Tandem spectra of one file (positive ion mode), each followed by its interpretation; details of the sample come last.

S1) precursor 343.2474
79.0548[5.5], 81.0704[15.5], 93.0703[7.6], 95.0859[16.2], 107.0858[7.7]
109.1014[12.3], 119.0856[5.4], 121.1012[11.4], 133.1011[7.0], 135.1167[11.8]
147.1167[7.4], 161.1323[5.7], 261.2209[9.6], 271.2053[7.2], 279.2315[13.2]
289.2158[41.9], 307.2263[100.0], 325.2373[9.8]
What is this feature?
Losses from the precursor: 2 H2O to 307.2263, 3 H2O to 289.2158, CH2O2 + H2O to 279.2315. C19H35O5+; most likely C19H34O5 as [M+H]+. No structure assigned. Retention 9.6 min.

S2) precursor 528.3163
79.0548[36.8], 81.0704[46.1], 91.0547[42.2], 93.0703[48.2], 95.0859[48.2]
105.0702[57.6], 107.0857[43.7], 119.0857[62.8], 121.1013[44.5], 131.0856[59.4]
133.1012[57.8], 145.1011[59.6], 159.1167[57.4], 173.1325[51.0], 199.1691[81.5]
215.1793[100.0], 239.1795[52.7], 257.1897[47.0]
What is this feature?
Ion formula probably C27H46NO9+. (p = 0.60). Retention 9.7 min.

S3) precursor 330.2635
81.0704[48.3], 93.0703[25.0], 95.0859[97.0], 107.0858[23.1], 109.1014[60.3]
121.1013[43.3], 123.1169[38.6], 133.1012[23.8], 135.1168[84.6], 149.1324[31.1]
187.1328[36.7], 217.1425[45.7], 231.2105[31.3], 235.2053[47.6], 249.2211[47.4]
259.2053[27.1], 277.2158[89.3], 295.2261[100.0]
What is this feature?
C18H36NO4+; most likely C18H32O4 as [M+NH4]+. No structure assigned. (p = 0.99). Retention 9.5 min.

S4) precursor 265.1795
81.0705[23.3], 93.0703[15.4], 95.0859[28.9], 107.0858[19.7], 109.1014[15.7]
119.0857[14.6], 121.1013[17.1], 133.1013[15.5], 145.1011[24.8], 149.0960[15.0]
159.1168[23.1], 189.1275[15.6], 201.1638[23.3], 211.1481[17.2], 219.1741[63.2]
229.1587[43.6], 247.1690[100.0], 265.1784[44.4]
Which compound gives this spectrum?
Losses from the precursor: H2O to 247.1690, 2 H2O to 229.1587, CH2O2 to 219.1741, CH2O2 + H2O to 201.1638. C16H25O3+; most likely C16H24O3 as [M+H]+. No structure assigned. (p = 0.89). Retention 9.3 min.

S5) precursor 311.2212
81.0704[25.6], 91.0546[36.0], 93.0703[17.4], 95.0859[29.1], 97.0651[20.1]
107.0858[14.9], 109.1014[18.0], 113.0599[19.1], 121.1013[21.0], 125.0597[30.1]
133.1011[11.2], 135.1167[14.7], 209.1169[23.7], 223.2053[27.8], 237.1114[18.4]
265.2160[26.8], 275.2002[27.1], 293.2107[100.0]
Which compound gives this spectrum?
Losses from the precursor: H2O to 293.2107, 2 H2O to 275.2002, CH2O2 to 265.2160. Ion formula C18H31O4+; adduct and structure open. (p = 0.99). Retention 9.6 min.

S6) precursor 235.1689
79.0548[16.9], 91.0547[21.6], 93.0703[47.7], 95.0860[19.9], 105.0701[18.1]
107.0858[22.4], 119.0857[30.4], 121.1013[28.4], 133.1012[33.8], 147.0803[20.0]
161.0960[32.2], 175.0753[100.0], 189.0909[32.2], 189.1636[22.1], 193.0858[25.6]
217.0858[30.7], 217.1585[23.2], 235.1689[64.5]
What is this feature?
Losses from the precursor: H2O to 217.1585, CH2O2 to 189.1636. Ion formula C15H23O2+; adduct and structure open. (p = 1.00). Retention 9.3 min.

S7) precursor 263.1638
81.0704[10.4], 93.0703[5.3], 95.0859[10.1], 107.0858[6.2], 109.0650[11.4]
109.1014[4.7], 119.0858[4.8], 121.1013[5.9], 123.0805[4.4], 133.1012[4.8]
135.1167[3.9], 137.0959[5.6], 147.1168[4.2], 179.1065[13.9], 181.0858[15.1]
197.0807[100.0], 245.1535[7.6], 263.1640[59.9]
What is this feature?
Ion formula C16H23O3+; adduct and structure open. Retention 9.8 min.

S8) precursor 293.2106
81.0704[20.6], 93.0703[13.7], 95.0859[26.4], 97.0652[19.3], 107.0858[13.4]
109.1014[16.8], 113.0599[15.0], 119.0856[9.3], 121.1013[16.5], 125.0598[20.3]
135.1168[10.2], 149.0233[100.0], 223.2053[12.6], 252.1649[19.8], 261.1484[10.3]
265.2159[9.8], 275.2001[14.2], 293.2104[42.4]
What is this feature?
Losses from the precursor: H2O to 275.2001. Ion formula C18H29O3+; adduct and structure open. (p = 1.00). Retention 9.6 min.

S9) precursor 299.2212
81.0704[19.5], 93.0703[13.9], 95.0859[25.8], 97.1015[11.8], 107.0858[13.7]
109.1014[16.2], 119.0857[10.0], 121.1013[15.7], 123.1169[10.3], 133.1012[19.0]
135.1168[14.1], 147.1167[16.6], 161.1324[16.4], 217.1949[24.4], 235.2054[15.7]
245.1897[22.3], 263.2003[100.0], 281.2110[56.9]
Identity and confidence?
Losses from the precursor: H2O to 281.2110, 2 H2O to 263.2003, 3 H2O to 245.1897, CH2O2 + H2O to 235.2054. Ion formula C17H31O4+; adduct and structure open. (p = 1.00). Retention 9.6 min.

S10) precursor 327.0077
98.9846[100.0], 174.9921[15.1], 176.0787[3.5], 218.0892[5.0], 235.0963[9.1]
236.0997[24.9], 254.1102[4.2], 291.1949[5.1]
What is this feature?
C9H19Cl3O4P+; most likely C9H18Cl3O4P as [M+H]+. No structure assigned. Retention 9.3 min.

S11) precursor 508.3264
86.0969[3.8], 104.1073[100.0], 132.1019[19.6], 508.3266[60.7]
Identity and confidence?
[M+H]+ of C28H45NO7; probably CCC=CCC=CCC=CCC=CCC=CCC(=O)OCC(O)COC(OCC[N+](C)(C)C)C(=O)[O-] or a near isomer. (p = 0.71). Retention 9.6 min.
Structure candidates for C28H45NO7 [M+H]+, most likely first: 0.71 CCC=CCC=CCC=CCC=CCC=CCC(=O)OCC(O)COC(OCC[N+](C)(C)C)C(=O)[O-]; 0.29 other

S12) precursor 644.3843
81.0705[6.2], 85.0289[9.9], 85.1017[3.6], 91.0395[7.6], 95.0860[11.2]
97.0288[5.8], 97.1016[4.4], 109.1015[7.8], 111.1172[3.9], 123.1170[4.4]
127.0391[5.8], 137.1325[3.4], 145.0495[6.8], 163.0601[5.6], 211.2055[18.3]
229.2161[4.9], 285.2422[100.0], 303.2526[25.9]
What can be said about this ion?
Ion formula probably C29H58NO14+. Retention 9.6 min.

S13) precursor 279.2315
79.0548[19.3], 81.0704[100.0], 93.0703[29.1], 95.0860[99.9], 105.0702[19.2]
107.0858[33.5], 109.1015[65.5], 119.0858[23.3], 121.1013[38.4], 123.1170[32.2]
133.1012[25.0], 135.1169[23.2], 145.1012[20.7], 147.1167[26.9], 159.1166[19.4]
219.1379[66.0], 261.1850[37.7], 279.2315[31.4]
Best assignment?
Likely the lipid FA 18:3 (C18H30O2, [M+H]+). (p = 0.80). Retention 9.7 min.

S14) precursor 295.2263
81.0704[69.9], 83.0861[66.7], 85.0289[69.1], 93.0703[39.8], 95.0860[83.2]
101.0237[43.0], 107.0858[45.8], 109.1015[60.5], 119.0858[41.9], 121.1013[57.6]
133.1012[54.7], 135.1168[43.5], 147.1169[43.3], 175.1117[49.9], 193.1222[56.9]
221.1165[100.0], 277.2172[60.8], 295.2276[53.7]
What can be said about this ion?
Losses from the precursor: H2O to 277.2172. Ion formula C18H31O3+; adduct and structure open. This scan alone may not settle the call. (p = 0.98). Retention 9.6 min.

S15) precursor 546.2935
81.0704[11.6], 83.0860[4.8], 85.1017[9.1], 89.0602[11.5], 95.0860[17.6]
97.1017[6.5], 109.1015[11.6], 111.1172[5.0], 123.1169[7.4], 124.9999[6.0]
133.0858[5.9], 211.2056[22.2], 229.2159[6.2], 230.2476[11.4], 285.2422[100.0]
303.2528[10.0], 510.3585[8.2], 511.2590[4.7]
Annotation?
Tentatively the lipid SQMG 14:0 (C23H44O11S, [M+NH4]+). (p = 0.65). Retention 9.5 min.

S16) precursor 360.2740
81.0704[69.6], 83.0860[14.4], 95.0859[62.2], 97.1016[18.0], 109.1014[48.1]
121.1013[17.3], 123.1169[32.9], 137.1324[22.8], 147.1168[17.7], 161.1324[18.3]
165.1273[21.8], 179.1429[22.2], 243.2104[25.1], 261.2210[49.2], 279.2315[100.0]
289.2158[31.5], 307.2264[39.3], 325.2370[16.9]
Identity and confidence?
Losses from the precursor: H2O + NH3 to 325.2370. C19H38NO5+; most likely C19H34O5 as [M+NH4]+. No structure assigned. Likely class: Fatty Acyls. (p = 1.00). Retention 9.7 min.

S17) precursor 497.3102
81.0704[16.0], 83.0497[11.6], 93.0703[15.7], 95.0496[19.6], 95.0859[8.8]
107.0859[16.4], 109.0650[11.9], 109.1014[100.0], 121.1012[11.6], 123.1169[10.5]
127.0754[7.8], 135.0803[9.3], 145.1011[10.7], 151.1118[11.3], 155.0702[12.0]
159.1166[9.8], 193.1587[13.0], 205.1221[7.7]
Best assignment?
C27H45O8+; most likely C27H44O8 as [M+H]+. No structure assigned. (p = 0.85). Retention 9.6 min.

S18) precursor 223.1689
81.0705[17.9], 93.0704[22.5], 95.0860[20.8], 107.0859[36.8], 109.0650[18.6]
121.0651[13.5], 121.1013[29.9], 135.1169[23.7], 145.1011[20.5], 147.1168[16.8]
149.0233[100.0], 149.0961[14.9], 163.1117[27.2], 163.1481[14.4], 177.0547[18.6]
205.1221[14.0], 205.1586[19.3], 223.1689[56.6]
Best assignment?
Losses from the precursor: H2O to 205.1586, C2H4O2 to 163.1481. Ion formula C14H23O2+; adduct and structure open. (p = 1.00). Retention 9.4 min.

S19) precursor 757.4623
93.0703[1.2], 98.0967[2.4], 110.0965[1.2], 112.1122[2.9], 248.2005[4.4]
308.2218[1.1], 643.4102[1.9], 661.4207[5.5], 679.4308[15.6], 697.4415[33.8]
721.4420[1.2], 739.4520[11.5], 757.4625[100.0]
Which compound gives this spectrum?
C42H65N2O10+; most likely C42H64N2O10 as [M+H]+. No structure assigned. Retention 9.5 min.

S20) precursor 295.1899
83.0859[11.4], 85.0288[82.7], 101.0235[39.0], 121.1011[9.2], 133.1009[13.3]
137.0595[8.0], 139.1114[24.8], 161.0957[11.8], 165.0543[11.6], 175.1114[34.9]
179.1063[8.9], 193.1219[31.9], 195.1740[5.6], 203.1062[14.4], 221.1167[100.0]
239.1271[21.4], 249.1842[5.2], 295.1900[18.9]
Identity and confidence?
Losses from the precursor: C4H8 to 239.1271. C17H27O4+; most likely C17H26O4 as [M+H]+. No structure assigned. (p = 0.87). Retention 9.6 min.

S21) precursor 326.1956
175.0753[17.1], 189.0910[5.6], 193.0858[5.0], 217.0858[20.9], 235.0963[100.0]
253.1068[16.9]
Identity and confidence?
Ion formula probably C17H28NO5+. Some main peaks are unassigned, so the spectrum may be mixed. Retention 9.3 min.

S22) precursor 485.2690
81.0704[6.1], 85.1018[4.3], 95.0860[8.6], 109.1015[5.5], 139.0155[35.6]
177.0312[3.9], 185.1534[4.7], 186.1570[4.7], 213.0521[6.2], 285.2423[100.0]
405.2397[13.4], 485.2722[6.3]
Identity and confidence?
Fragments with one fitting formula: 109.1015 C8H13+, 95.0860 C7H11+, 81.0704 C6H9+. Retention 9.7 min.

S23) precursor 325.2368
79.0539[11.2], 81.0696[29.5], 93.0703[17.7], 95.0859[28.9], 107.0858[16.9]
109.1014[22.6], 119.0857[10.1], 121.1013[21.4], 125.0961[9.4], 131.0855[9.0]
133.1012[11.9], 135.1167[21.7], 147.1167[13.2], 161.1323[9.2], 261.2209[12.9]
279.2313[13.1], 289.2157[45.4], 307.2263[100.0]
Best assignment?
Losses from the precursor: H2O to 307.2263, 2 H2O to 289.2157, CH2O2 to 279.2313, CH2O2 + H2O to 261.2209. Ion formula C19H33O4+; adduct and structure open. (p = 1.00). Retention 9.6 min.

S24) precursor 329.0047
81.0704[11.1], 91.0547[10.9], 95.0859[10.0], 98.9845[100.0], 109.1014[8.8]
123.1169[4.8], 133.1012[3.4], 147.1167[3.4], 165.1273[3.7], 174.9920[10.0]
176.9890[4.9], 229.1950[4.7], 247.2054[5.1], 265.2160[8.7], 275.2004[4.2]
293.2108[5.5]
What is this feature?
Ion formula C9H19Cl3O4P+; adduct and structure open. What was isolated is the M+2 isotope of that ion. Retention 9.3 min.

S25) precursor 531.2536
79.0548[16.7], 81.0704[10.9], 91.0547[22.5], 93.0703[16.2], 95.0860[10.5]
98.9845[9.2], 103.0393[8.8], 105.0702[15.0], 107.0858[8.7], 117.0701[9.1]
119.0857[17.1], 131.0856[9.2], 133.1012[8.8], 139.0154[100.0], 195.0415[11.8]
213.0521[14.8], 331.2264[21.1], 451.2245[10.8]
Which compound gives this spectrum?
Fragments with one fitting formula: 119.0857 C9H11+, 91.0547 C7H7+, 79.0548 C6H7+. Commonly read as 91.0547 (benzyl or tropylium), though other structures fit. Retention 9.4 min.

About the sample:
Source given for the study: environmental samples
Mass spectrometer: Q Exactive
Material: seawater extracted on PPL resin
Time: 20 h
Storage ph: 7
Setting: coastal seawater pier
Dose: 0 ng
Treatment: xenobiotic mix spike
Dataset: Ocean Xenobiotoc PPL Extraction Efficiency Experiment
Tags: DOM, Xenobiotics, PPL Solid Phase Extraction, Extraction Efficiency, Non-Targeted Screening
